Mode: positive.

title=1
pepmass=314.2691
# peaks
79.0508:8;
81.0664:9;
93.0712:8;
95.0895:8;
140.1073:49;
158.1163:100 = C8H16NO2+;
159.0973:7;
159.1219:8;
166.0871:7;
166.9817:11;
177.1657:8;
231.0727:7;
241.1861:7;
253.8439:7;
279.1792:11;
295.2253:7;
298.2745:11;
314.2698:44 = C18H36NO3+ precursor
$$$$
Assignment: Best ion formula, uncertain: C18H36NO3+. (p = 0.68). tR 4.8 min.

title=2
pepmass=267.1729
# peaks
77.0364:9;
107.0839:35 = C8H11+;
121.0636:100 = C8H9O+;
122.0672:15;
133.1024:14;
145.1007:21 = C11H13+;
147.0789:11 = C10H11O+;
147.1159:27 = C11H15+;
157.1104:12;
159.1176:12;
160.0759:9;
171.0738:11;
197.0938:12 = C14H13O+ (C5H10 lost);
211.1063:9;
212.1154:10;
238.1342:10;
239.9009:13;
267.1733:97 = C19H23O+ precursor
$$$$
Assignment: Tentatively Androsta-1,4-Dien-3,17-Dione, CC12C=CC(=O)C=C1CCC1C2CCC2(C)C(=O)CCC12 or a related isomer (C19H24O2, [M+H-H2O]+). (p = 0.56). tR 4.4 min.
Ranked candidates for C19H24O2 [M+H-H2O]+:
  Androsta-1,4-Dien-3,17-Dione, CC12C=CC(=O)C=C1CCC1C2CCC2(C)C(=O)CCC12 0.35
  not listed 0.65

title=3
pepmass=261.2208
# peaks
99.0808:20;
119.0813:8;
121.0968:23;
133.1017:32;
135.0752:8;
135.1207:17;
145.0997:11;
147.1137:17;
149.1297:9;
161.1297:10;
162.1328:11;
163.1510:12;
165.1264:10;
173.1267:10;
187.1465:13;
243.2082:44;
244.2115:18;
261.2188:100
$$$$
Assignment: The ion is C18H29O+. tR 4.8 min.

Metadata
Source: Homo sapiens
MS platform: maXis impact HD
Study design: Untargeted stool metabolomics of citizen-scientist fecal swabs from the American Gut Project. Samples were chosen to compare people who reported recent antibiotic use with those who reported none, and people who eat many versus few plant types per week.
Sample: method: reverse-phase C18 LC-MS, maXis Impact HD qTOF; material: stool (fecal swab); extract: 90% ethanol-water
Dataset: American Gut Phase 1 - Metabolomics
